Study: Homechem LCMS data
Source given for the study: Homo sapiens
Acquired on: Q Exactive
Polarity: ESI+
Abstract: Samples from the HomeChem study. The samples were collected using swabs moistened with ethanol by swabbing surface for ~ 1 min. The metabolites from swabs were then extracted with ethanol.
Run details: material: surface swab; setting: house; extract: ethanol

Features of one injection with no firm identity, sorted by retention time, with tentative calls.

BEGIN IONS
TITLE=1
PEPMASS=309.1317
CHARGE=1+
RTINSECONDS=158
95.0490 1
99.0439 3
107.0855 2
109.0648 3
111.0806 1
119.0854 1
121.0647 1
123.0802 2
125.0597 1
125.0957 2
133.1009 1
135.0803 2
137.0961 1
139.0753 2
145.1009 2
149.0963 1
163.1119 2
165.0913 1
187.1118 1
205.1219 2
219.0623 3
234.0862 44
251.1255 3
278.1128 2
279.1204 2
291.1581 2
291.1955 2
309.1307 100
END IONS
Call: Tentatively COc1cc(CCCO)cc(OC)c1OC(CO)CO (C14H22O6, [M+Na]+).
Peak assignments: 99.0439 C5H7O2+; 109.0648 C7H9O+; 163.1119 C11H15O+ (C3H7NaO5 lost); 205.1219 C13H17O2+ (CH5NaO4 lost); 219.0623 C10H12NaO4+ (C4H10O2 lost); 234.0862 C11H15NaO4+•; 251.1255 C12H20NaO4+ (C2H2O2 lost); 279.1204 C13H20NaO5+ (CH2O lost); 309.1307 precursor
Ranked candidates for C14H22O6 [M+Na]+: COc1cc(CCCO)cc(OC)c1OC(CO)CO: 0.52; something else: 0.48

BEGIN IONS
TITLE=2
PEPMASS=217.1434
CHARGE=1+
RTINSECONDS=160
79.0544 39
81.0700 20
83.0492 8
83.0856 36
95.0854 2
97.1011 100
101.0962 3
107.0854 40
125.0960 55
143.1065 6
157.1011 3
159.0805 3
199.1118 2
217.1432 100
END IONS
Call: Tentatively the lipid MG 8:0;O (C11H22O5, [M+H-H2O]+).
Peak assignments: 79.0544 C6H7+ (C5H14O4 lost); 81.0700 C6H9+ (C5H12O4 lost); 83.0492 C5H7O+ (C6H14O3 lost); 83.0856 C6H11+ (C5H10O4 lost); 97.1011 C7H13+ (C4H8O4 lost); 107.0854 C8H11+ (C3H10O4 lost); 143.1065 C8H15O2+ (C3H6O2 lost); 217.1432 precursor

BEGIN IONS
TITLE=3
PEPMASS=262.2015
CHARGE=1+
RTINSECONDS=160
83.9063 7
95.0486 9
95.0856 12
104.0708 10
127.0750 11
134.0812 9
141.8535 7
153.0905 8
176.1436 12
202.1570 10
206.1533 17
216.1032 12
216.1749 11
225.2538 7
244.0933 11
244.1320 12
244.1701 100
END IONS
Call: Tentative composition C13H28NO4+. A better scan would help confirm this.

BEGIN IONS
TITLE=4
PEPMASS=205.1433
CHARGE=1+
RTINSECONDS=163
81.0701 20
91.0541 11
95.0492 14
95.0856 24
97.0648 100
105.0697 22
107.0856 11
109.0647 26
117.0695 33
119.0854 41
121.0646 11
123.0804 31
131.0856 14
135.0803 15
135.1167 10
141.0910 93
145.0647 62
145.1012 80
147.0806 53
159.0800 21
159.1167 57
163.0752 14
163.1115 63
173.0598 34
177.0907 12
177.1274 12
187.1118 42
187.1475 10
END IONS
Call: Likely formula C10H20O4 ([M+H]+, ion C10H21O4+).

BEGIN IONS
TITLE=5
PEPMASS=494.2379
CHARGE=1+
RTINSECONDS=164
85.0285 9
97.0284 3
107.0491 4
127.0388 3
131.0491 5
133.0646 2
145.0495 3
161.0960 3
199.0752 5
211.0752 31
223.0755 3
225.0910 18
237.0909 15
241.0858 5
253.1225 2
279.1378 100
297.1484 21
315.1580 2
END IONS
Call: Likely formula C25H32O9 ([M+NH4]+, ion C25H36NO9+). Some main peaks are unassigned, so the spectrum may be mixed.

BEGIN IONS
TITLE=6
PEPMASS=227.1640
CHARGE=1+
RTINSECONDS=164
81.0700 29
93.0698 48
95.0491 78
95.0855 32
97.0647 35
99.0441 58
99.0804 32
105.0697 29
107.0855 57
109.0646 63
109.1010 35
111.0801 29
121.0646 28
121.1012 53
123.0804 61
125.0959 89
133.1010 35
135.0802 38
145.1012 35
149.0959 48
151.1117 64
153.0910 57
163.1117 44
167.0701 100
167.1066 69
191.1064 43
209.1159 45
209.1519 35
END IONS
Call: Likely formula C13H22O3 ([M+H]+, ion C13H23O3+).
Peak assignments: 81.0700 C6H9+ (C7H14O3 lost); 93.0698 C7H9+ (C6H14O3 lost); 95.0491 C6H7O+ (C7H16O2 lost); 95.0855 C7H11+ (C6H12O3 lost); 97.0647 C6H9O+ (C7H14O2 lost); 99.0441 C5H7O2+ (C8H16O lost); 99.0804 C6H11O+ (C7H12O2 lost); 105.0697 C8H9+ (C5H14O3 lost); 107.0855 C8H11+ (C5H12O3 lost); 109.0646 C7H9O+ (C6H14O2 lost); 109.1010 C8H13+ (C5H10O3 lost); 111.0801 C7H11O+ (C6H12O2 lost); 121.0646 C8H9O+ (C5H14O2 lost); 145.1012 C11H13+ (C2H10O3 lost); 149.0959 C10H13O+ (C3H10O2 lost); 151.1117 C10H15O+ (C3H8O2 lost); 153.0910 C9H13O2+ (C4H10O lost); 163.1117 C11H15O+ (C2H8O2 lost); 167.1066 C10H15O2+ (C3H8O lost)
Ranked candidates for C13H22O3 [M+H]+: CC1=CC(O)CC(C)(C)C1(O)C=CC(C)O: 0.10; something else: 0.90

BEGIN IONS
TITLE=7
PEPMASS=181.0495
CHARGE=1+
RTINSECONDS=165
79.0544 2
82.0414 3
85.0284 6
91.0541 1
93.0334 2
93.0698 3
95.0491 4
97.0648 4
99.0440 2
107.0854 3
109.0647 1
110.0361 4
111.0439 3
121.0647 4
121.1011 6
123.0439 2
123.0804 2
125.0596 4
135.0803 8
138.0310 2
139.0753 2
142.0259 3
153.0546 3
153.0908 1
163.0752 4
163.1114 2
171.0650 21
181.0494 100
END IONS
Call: Ion formula C9H9O4+; adduct and structure open. Possibly formed in the source.
Peak assignments: 79.0544 C6H7+ (C3H2O4 lost); 85.0284 C4H5O2+ (C5H4O2 lost); 91.0541 C7H7+ (C2H2O4 lost); 93.0334 C6H5O+ (C3H4O3 lost); 93.0698 C7H9+ (C2O4 lost); 95.0491 C6H7O+ (C3H2O3 lost); 97.0648 C6H9O+ (C3O3 lost); 99.0440 C5H7O2+ (C4H2O2 lost); 109.0647 C7H9O+ (C2O3 lost); 110.0361 C6H6O2+•; 111.0439 C6H7O2+ (C3H2O2 lost); 123.0439 C7H7O2+ (C2H2O2 lost); 125.0596 C7H9O2+ (C2O2 lost); 138.0310 C7H6O3+•; 142.0259 C6H6O4+•; 153.0546 C8H9O3+ (CO lost); 181.0494 precursor

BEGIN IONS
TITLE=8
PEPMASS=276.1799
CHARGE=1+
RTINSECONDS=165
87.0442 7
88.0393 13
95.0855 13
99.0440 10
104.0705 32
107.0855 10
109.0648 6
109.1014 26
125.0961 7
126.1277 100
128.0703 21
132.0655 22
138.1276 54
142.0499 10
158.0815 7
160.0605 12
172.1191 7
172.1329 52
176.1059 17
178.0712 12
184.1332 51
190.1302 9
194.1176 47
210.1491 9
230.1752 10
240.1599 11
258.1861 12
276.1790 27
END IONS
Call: Tentative composition C13H26NO5+.
Peak assignments: 87.0442 C4H7O2+ (C9H19NO3 lost); 88.0393 C3H6NO2+ (C10H20O3 lost); 95.0855 C7H11+ (C6H15NO5 lost); 99.0440 C5H7O2+ (C8H19NO3 lost); 104.0705 C4H10NO2+ (C9H16O3 lost); 107.0855 C8H11+ (C5H15NO5 lost); 109.0648 C7H9O+ (C6H17NO4 lost); 109.1014 C8H13+ (C5H13NO5 lost); 126.1277 C8H16N+ (C5H10O5 lost); 128.0703 C6H10NO2+ (C7H16O3 lost); 132.0655 C5H10NO3+ (C8H16O2 lost); 138.1276 C9H16N+ (C4H10O5 lost); 142.0499 C6H8NO3+ (C7H18O2 lost); 158.0815 C7H12NO3+ (C6H14O2 lost); 160.0605 C6H10NO4+ (C7H16O lost); 172.1329 C9H18NO2+ (C4H8O3 lost); 178.0712 C6H12NO5+ (C7H14 lost); 184.1332 C10H18NO2+ (C3H8O3 lost); 194.1176 C11H16NO2+ (C2H10O3 lost); 210.1491 C12H20NO2+ (CH6O3 lost); 230.1752 C12H24NO3+ (CH2O2 lost); 240.1599 C13H22NO3+ (2 H2O lost); 276.1790 precursor
